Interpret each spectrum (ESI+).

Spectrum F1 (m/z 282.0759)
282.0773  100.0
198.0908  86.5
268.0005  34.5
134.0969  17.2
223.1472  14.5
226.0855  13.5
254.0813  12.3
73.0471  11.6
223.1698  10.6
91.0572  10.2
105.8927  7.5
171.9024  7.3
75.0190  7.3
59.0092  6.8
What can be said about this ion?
Ion formula probably C16H12NO4+. Estimated probability 0.72. RT = 221 s.
Fragment ions: 282.0773: C16H12NO4+ precursor | 254.0813: C15H12NO3+ (loss of CO) | 226.0855: C14H12NO2+ (loss of C2O2) | 198.0908: C13H12NO+ (loss of C3O3)
Chance of each structure: Oc1cc2c3c(c1O)c1cc4c(cc1c[n+]3CC2)OCO4 as [M]+: 0.05 | 4-(2-oxo-1-pyridinyl)chromene-2,2-dicarbaldehyde, O=CC1(C=O)C=C(n2ccccc2=O)c2ccccc2O1 as [M+H]+: 0.03 | 4-(1,3-benzodioxol-5-yl)-1-phenylazetidine-2,3-dione, O=C1C(=O)N(c2ccccc2)C1c1ccc2c(c1)OCO2 as [M+H]+: 0.03 | none of these: 0.89

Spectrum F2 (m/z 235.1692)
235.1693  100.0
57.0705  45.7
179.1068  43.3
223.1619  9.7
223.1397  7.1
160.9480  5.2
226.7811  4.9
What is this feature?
[M+H]+ of C15H22O2; best candidate, uncertain: 3,5-Ditert-butyl-4-hydroxybenzaldehyde, CC(C)(C)c1cc(C=O)cc(C(C)(C)C)c1O. Estimated probability 0.58. RT = 237 s.
Fragment ions: 235.1693: C15H23O2+ precursor | 179.1068: C11H15O2+ (loss of C4H8) | 57.0705: C4H9+
Chance of each structure for C15H22O2 [M+H]+: 3,5-Ditert-butyl-4-hydroxybenzaldehyde, CC(C)(C)c1cc(C=O)cc(C(C)(C)C)c1O: 0.58 | 3,5-Di-tert-butylsalicylaldehyde, CC(C)(C)c1cc(C=O)c(O)c(C(C)(C)C)c1: 0.13 | none of these: 0.29

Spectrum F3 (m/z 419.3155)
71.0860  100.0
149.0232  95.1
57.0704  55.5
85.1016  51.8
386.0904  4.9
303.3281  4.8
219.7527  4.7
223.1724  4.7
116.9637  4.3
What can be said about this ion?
Likely formula C26H42O4 ([M+H]+, ion C26H43O4+). Likely class: Benzene and substituted derivatives. Estimated probability 0.97. RT = 238 s.
Fragment ions: 149.0232: C8H5O3+ | 85.1016: C6H13+ | 71.0860: C5H11+ | 57.0704: C4H9+
Chance of each structure for C26H42O4 [M+H]+: Diisononyl phthalate, CC(C)CCCCCCOC(=O)c1ccccc1C(=O)OCCCCCCC(C)C: 0.30 | Bis(3,5,5-trimethylhexyl) phthalate, CC(CCOC(=O)c1ccccc1C(=O)OCCC(C)CC(C)(C)C)CC(C)(C)C: 0.05 | bis(2,4-dimethylheptyl) benzene-1,2-dicarboxylate, CCCC(C)CC(C)COC(=O)c1ccccc1C(=O)OCC(C)CC(C)CCC: 0.03 | none of these: 0.62

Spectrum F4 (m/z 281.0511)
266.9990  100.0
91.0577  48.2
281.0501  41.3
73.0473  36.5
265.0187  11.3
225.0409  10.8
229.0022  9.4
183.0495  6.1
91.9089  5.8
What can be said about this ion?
Reads as siloxane background ion. Estimated probability 0.95. RT = 244 s

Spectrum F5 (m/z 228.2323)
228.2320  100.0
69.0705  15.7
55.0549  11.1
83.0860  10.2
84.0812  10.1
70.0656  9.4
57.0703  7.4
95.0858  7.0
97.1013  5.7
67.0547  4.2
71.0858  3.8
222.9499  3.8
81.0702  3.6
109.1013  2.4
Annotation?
Likely formula C14H29NO ([M+H]+, ion C14H30NO+). Estimated probability 0.86. RT = 250 s.
Fragment ions: 228.2320: C14H30NO+ precursor | 109.1013: C8H13+ | 97.1013: C7H13+ | 95.0858: C7H11+ | 84.0812: C5H10N+ | 83.0860: C6H11+ | 81.0702: C6H9+ | 71.0858: C5H11+ | 70.0656: C4H8N+ | 69.0705: C5H9+ | 67.0547: C5H7+ | 57.0703: C4H9+ | 55.0549: C4H7+

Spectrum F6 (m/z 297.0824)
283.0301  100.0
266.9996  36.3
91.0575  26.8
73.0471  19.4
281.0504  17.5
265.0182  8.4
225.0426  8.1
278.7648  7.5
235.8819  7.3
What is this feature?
Probably not a sample metabolite as such: iron adduct ion, FeC10H25O4S+. Estimated probability 0.68. RT = 250 s

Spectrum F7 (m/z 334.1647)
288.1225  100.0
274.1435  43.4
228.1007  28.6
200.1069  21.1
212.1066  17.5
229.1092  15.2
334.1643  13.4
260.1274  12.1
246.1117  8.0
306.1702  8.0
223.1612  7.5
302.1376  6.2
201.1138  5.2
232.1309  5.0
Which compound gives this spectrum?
Likely formula C18H23NO5 ([M+H]+, ion C18H24NO5+). Estimated probability 0.85. RT = 254 s.
Fragment ions: 334.1643: C18H24NO5+ precursor | 306.1702: C17H24NO4+ (loss of CO) | 288.1225: C16H18NO4+ (loss of C2H6O) | 274.1435: C16H20NO3+ (loss of C2H4O2) | 260.1274: C15H18NO3+ (loss of C3H6O2) | 246.1117: C14H16NO3+ (loss of C4H8O2) | 229.1092: C14H15NO2+• | 212.1066: C14H14NO+ | 200.1069: C13H14NO+

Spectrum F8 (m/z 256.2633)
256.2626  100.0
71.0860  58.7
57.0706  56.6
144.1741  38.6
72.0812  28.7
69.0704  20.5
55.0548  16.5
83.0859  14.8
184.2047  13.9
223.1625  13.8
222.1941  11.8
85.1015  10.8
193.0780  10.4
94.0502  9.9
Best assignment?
Likely formula C16H33NO ([M+H]+, ion C16H34NO+). Estimated probability 0.88. RT = 255 s.
Fragment ions: 256.2626: C16H34NO+ precursor | 144.1741: C9H22N+ | 85.1015: C6H13+ | 83.0859: C6H11+ | 72.0812: C4H10N+ | 71.0860: C5H11+ | 69.0704: C5H9+ | 57.0706: C4H9+ | 55.0548: C4H7+

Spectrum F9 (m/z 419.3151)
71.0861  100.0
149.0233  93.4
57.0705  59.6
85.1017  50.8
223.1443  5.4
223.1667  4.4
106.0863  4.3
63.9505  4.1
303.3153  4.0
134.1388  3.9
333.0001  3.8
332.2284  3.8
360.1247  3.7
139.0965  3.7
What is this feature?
Likely formula C26H42O4 ([M+H]+, ion C26H43O4+). Likely class: Benzene and substituted derivatives. Estimated probability 0.96. RT = 279 s.
Fragment ions: 149.0233: C8H5O3+ | 85.1017: C6H13+ | 71.0861: C5H11+ | 57.0705: C4H9+
Chance of each structure for C26H42O4 [M+H]+: Diisononyl phthalate, CC(C)CCCCCCOC(=O)c1ccccc1C(=O)OCCCCCCC(C)C: 0.30 | Bis(3,5,5-trimethylhexyl) phthalate, CC(CCOC(=O)c1ccccc1C(=O)OCCC(C)CC(C)(C)C)CC(C)(C)C: 0.05 | bis(2,4-dimethylheptyl) benzene-1,2-dicarboxylate, CCCC(C)CC(C)COC(=O)c1ccccc1C(=O)OCC(C)CC(C)CCC: 0.03 | none of these: 0.62

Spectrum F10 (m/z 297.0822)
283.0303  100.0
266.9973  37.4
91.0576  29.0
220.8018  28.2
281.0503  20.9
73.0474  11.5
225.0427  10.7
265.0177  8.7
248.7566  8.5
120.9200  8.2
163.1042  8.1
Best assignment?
Probably not a sample metabolite as such: iron adduct ion, FeC10H25O4S+. Estimated probability 0.68. RT = 280 s

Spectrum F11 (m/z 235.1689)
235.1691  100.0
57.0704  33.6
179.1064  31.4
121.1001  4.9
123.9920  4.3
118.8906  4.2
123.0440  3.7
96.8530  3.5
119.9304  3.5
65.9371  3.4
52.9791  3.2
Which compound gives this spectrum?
[M+H]+ of C15H22O2; best candidate, uncertain: 3,5-Ditert-butyl-4-hydroxybenzaldehyde, CC(C)(C)c1cc(C=O)cc(C(C)(C)C)c1O. A better scan would help confirm this. Estimated probability 0.56. RT = 280 s.
Fragment ions: 235.1691: C15H23O2+ precursor | 179.1064: C11H15O2+ (loss of C4H8) | 123.0440: C7H7O2+ | 57.0704: C4H9+
Chance of each structure for C15H22O2 [M+H]+: 3,5-Ditert-butyl-4-hydroxybenzaldehyde, CC(C)(C)c1cc(C=O)cc(C(C)(C)C)c1O: 0.56 | 3,5-Di-tert-butylsalicylaldehyde, CC(C)(C)c1cc(C=O)c(O)c(C(C)(C)C)c1: 0.11 | none of these: 0.33

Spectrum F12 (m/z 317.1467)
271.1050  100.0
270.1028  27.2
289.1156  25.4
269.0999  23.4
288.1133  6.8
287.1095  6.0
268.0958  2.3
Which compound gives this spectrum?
Losses from the precursor: C2H4 to 289.1156, C2H6O to 271.1050. RT = 281 s

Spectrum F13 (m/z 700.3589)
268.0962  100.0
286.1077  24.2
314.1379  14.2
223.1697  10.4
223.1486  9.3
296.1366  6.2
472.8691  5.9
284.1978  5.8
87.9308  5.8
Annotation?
Ranked ion formulas (unconfirmed): C43H49F3NO4+ (86% of fragment height); C40H50N3O8+ (86% of fragment height). Top candidate: [M+H]+ of C43H48F3NO4. Under C43H49F3NO4+: peaks explained: 314.1379 C18H20NO4+, 286.1077 C16H16NO4+, 268.0962 C16H14NO3+. RT = 281 s

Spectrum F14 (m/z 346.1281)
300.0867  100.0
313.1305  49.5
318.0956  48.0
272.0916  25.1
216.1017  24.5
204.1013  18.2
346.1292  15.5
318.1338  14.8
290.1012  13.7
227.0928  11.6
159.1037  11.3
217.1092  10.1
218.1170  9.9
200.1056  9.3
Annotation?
Ion formula probably C18H20NO6+. Estimated probability 0.69. RT = 282 s.
Fragment ions: 346.1292: C18H20NO6+ precursor | 318.1338: C17H20NO5+ (loss of CO) | 300.0867: C16H14NO5+ (loss of C2H6O) | 272.0916: C15H14NO4+ (loss of C3H6O2) | 218.1170: C13H16NO2+ | 217.1092: C13H15NO2+• | 216.1017: C13H14NO2+ | 204.1013: C12H14NO2+ | 159.1037: C11H13N+•

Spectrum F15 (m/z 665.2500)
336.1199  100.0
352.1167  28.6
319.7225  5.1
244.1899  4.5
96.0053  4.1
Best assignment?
Ranked ion formulas (unconfirmed): C26H41N4O16+ (90% of fragment height). RT = 283 s

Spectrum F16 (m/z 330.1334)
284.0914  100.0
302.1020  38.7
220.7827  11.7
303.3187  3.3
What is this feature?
Likely formula C18H19NO5 ([M+H]+, ion C18H20NO5+). Estimated probability 0.89. RT = 285 s.
Fragment ions: 302.1020: C16H16NO5+ (loss of C2H4) | 284.0914: C16H14NO4+ (loss of C2H6O)
Chance of each structure for C18H19NO5 [M+H]+: ethyl 3-[(3,5-dimethoxybenzoyl)amino]benzoate, CCOC(=O)c1cccc(NC(=O)c2cc(OC)cc(OC)c2)c1: 0.14 | none of these: 0.86

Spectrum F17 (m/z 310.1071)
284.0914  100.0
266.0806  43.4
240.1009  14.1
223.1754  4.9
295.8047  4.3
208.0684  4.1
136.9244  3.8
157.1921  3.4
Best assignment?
Ion formula probably C18H16NO4+. A better scan would help confirm this. Estimated probability 0.89. RT = 285 s.
Fragment ions: 284.0914: C16H14NO4+ (loss of C2H2) | 266.0806: C16H12NO3+ (loss of C2H4O)
Chance of each structure for C18H15NO4 [M+H]+: ethyl 4-(1,3-dioxo-4H-isoquinolin-2-yl)benzoate, CCOC(=O)c1ccc(N2C(=O)Cc3ccccc3C2=O)cc1: 0.07 | ethyl 2-(4-hydroxyphenyl)-4-oxoquinoline-1-carboxylate, CCOC(=O)n1c(-c2ccc(O)cc2)cc(=O)c2ccccc21: 0.03 | ethyl N-(2-oxo-3-phenylchromen-7-yl)carbamate, CCOC(=O)Nc1ccc2cc(-c3ccccc3)c(=O)oc2c1: 0.03 | none of these: 0.87

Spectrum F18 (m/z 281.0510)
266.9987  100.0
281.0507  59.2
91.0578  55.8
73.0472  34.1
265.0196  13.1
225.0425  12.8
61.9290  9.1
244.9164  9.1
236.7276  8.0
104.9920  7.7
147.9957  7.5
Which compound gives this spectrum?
Reads as siloxane background ion. Estimated probability 0.95. RT = 302 s

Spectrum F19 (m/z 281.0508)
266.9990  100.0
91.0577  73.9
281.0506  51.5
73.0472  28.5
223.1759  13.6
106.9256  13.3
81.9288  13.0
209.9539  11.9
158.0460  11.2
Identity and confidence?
Reads as siloxane background ion. Estimated probability 0.95. RT = 322 s

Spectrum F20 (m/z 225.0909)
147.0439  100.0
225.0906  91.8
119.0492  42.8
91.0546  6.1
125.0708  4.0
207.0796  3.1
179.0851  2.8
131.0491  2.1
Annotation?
Tentatively 4-Hydroxychalcone, O=C(C=Cc1ccc(O)cc1)c1ccccc1 or a related isomer (C15H12O2, [M+H]+). Estimated probability 0.66. RT = 323 s.
Fragment ions: 225.0906: C15H13O2+ precursor | 147.0439: C9H7O2+ (loss of C6H6) | 119.0492: C8H7O+ | 91.0546: C7H7+
Chance of each structure for C15H12O2 [M+H]+: 4-Hydroxychalcone, O=C(C=Cc1ccc(O)cc1)c1ccccc1: 0.11 | 3-methyl-3-phenyl-1-benzofuran-2-one, CC1(c2ccccc2)C(=O)Oc2ccccc21: 0.04 | 3-(3-hydroxyphenyl)-1-phenylprop-2-en-1-one, O=C(C=Cc1cccc(O)c1)c1ccccc1: 0.03 | none of these: 0.82

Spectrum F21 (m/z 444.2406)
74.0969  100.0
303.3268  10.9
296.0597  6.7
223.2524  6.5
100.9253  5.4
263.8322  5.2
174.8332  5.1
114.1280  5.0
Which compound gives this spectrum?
Low-mass fragments fit 114.1280 C7H16N+, 74.0969 C4H12N+. Ranked ion formulas (unconfirmed): C22H38NO6S+ (44% of fragment height). RT = 324 s

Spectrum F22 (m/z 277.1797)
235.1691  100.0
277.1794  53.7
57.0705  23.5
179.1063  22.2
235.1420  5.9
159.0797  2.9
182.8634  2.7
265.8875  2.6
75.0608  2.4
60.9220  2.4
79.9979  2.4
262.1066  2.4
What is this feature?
Tentatively (2,6-ditert-butyl-4-formylphenyl) acetate, CC(=O)Oc1c(C(C)(C)C)cc(C=O)cc1C(C)(C)C or a related isomer (C17H24O3, [M+H]+). Estimated probability 0.50. RT = 334 s.
Fragment ions: 277.1794: C17H25O3+ precursor | 235.1691: C15H23O2+ (loss of C2H2O) | 179.1063: C11H15O2+ (loss of C6H10O) | 57.0705: C4H9+
Chance of each structure for C17H24O3 [M+H]+: (2,6-ditert-butyl-4-formylphenyl) acetate, CC(=O)Oc1c(C(C)(C)C)cc(C=O)cc1C(C)(C)C: 0.38 | (2,4-ditert-butyl-6-formylphenyl) acetate, CC(=O)Oc1c(C=O)cc(C(C)(C)C)cc1C(C)(C)C: 0.05 | (3,6-ditert-butyl-2-formylphenyl) acetate, CC(=O)Oc1c(C(C)(C)C)ccc(C(C)(C)C)c1C=O: 0.03 | CC(=O)OC=C1C=C(C(C)(C)C)C(=O)C(C(C)(C)C)=C1: 0.03 | none of these: 0.51

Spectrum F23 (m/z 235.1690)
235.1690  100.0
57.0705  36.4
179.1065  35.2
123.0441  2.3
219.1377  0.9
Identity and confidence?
[M+H]+ of C15H22O2, probably 3,5-Ditert-butyl-4-hydroxybenzaldehyde, CC(C)(C)c1cc(C=O)cc(C(C)(C)C)c1O. Estimated probability 0.88. RT = 337 s.
Fragment ions: 235.1690: C15H23O2+ precursor | 179.1065: C11H15O2+ (loss of C4H8) | 123.0441: C7H7O2+ | 57.0705: C4H9+
Chance of each structure for C15H22O2 [M+H]+: 3,5-Ditert-butyl-4-hydroxybenzaldehyde, CC(C)(C)c1cc(C=O)cc(C(C)(C)C)c1O: 0.88 | 3,5-Di-tert-butylsalicylaldehyde, CC(C)(C)c1cc(C=O)c(O)c(C(C)(C)C)c1: 0.06 | none of these: 0.06

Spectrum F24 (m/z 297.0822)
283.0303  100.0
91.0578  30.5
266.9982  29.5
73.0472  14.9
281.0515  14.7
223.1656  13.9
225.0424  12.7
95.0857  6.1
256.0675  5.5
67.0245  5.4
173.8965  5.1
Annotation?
Probably not a sample metabolite as such: iron adduct ion, FeC10H25O4S+. Estimated probability 0.68. RT = 338 s

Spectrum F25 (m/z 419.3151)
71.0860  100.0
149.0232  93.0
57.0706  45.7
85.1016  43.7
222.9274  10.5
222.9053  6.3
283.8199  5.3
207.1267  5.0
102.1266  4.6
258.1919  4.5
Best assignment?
Likely formula C26H42O4 ([M+H]+, ion C26H43O4+). Estimated probability 0.97. RT = 347 s.
Fragment ions: 149.0232: C8H5O3+ | 85.1016: C6H13+ | 71.0860: C5H11+ | 57.0706: C4H9+
Chance of each structure for C26H42O4 [M+H]+: Diisononyl phthalate, CC(C)CCCCCCOC(=O)c1ccccc1C(=O)OCCCCCCC(C)C: 0.30 | Bis(3,5,5-trimethylhexyl) phthalate, CC(CCOC(=O)c1ccccc1C(=O)OCCC(C)CC(C)(C)C)CC(C)(C)C: 0.05 | bis(2,4-dimethylheptyl) benzene-1,2-dicarboxylate, CCCC(C)CC(C)COC(=O)c1ccccc1C(=O)OCC(C)CC(C)CCC: 0.03 | none of these: 0.62

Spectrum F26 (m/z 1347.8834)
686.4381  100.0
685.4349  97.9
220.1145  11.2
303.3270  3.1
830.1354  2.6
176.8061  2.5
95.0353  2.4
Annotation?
Composition C84H126NaO8P2+; not identified further. This ion alone may not settle the call. Much of the strong signal is not assigned to this ion. RT = 361 s

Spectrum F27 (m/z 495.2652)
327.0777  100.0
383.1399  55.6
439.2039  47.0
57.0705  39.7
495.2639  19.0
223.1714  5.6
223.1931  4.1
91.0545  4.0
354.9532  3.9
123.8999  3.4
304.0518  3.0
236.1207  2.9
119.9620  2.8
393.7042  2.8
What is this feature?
Likely formula C30H39O4P ([M+H]+, ion C30H40O4P+). Estimated probability 0.89. RT = 362 s.
Fragment ions: 495.2639: C30H40O4P+ precursor | 439.2039: C26H32O4P+ (loss of C4H8) | 383.1399: C22H24O4P+ | 327.0777: C18H16O4P+ | 57.0705: C4H9+
Chance of each structure for C30H39O4P [M+H]+: tris(4-tert-butylphenyl) phosphate, CC(C)(C)c1ccc(OP(=O)(Oc2ccc(C(C)(C)C)cc2)Oc2ccc(C(C)(C)C)cc2)cc1: 0.23 | Tris(tert-butylphenyl) phosphate, CC(C)(C)c1ccccc1OP(=O)(Oc1ccccc1C(C)(C)C)Oc1ccccc1C(C)(C)C: 0.08 | none of these: 0.69

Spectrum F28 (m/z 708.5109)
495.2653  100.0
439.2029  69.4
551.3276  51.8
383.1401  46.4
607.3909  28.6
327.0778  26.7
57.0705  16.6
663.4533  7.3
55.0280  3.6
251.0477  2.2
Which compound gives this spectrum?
Ranked ion formulas (unconfirmed): C44H71NO4P+ (86% of fragment height). RT = 362 s

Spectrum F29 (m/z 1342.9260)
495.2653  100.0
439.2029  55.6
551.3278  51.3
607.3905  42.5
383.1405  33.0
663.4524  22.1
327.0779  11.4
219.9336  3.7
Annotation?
[2M+NH4]+ of C42H63O4P; best candidate, uncertain: Tris(2,4-di-tert-butylphenyl)phosphate, CC(C)(C)c1ccc(OP(=O)(Oc2ccc(C(C)(C)C)cc2C(C)(C)C)Oc2ccc(C(C)(C)C)cc2C(C)(C)C)c(C(C)(C)C)c1. This ion alone may not settle the call. Estimated probability 0.58. RT = 365 s.
Fragment ions: 439.2029: C26H32O4P+ | 383.1405: C22H24O4P+ | 327.0779: C18H16O4P+

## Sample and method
Instrument: Q Exactive HF
Run type: pooled QC
Data set: Pseudomonas donghuensis - fungistatic metabolite - Kinetic profile
